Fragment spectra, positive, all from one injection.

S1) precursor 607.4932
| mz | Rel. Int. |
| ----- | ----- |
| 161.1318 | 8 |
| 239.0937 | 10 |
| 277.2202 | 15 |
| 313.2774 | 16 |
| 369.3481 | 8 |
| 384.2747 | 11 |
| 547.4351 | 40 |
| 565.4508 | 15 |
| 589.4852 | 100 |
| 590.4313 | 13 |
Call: Likely formula C37H66O6 ([M+H]+, ion C37H67O6+). Class: Glycerolipids. A better scan would help confirm this. Confidence 0.92. Elutes at 365 s.
Peak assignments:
589.4852 = C37H65O5+
565.4508 = C34H61O6+
547.4351 = C34H59O5+

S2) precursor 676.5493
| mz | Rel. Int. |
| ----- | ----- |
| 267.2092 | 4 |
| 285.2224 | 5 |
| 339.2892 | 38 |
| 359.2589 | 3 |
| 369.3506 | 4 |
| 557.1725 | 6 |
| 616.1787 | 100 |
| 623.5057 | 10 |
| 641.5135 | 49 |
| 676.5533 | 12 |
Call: Tentative composition C41H74NO6+. Elutes at 367 s.

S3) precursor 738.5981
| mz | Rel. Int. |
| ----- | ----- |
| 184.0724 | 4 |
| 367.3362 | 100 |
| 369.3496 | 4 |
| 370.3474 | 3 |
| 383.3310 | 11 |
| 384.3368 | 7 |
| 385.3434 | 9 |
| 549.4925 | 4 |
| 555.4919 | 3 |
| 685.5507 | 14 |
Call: Tentative composition C47H80NO5+. Confidence 0.59. Elutes at 368 s.
Candidates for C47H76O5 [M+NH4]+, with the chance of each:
CCCCCC(O)C=CC1C(=O)CC(O)C1CC=CCCCC(=O)OC1CCC2(C)C(=CCC3C2CCC2(C)C(C(C)CCCC(C)C)CCC32)C1 (0.22)
something else (0.78)
Peak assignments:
383.3310 = C27H43O+
367.3362 = C27H43+

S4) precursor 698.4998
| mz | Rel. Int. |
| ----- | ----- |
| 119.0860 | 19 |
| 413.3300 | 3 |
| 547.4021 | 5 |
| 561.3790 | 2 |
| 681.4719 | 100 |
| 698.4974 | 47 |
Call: Tentative composition C42H68NO7+. Confidence 0.58. Elutes at 371 s.
Candidates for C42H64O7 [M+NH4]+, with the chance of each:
CCCCCCCCCCCCCCCCCC(=O)OCC(O)C1OC(c2ccc(C)c(C)c2)OC2COC(c3ccc(C)c(C)c3)OC21 (0.14)
something else (0.86)
Peak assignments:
698.4974 = precursor
681.4719 = C42H65O7+
547.4021 = C33H55O6+
119.0860 = C9H11+

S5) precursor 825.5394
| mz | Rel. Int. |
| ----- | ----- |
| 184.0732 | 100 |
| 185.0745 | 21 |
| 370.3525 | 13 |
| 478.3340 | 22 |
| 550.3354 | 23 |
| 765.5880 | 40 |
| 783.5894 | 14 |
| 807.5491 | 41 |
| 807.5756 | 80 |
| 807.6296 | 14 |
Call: Likely formula C44H74NO10P ([M+NH4]+, ion C44H78N2O10P+). Elutes at 371 s.

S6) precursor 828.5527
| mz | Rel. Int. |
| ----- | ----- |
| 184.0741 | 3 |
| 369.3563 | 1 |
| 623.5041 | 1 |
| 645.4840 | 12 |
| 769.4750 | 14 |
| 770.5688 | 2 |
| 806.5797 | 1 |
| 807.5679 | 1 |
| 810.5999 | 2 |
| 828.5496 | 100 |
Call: Tentative composition C46H80NNaO8P+. A better scan would help confirm this. Elutes at 371 s.

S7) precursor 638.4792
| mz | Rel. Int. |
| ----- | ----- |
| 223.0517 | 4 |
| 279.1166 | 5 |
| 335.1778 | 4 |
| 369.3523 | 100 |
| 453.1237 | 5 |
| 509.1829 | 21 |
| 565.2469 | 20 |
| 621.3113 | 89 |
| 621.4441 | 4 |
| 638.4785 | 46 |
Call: Likely formula C40H60O5 ([M+NH4]+, ion C40H64NO5+). Elutes at 388 s.

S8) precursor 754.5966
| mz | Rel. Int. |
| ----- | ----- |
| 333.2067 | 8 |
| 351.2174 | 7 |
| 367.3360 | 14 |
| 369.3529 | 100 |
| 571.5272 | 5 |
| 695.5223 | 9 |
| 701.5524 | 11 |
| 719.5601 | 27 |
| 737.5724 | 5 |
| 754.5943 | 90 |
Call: Formula candidates: C42H80N3O8+ (97% of fragment height). Mass differences fit H2O + NH3 to 719.5601. Elutes at 391 s.

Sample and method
Organism: Rattus norvegicus
Sample: genotype: low capacity runner; time: 52 weeks of diet; treatment: caloric restriction 40%; feeding state: Fed; method: reversed phase LC-QTOF; material: plasma
Dataset: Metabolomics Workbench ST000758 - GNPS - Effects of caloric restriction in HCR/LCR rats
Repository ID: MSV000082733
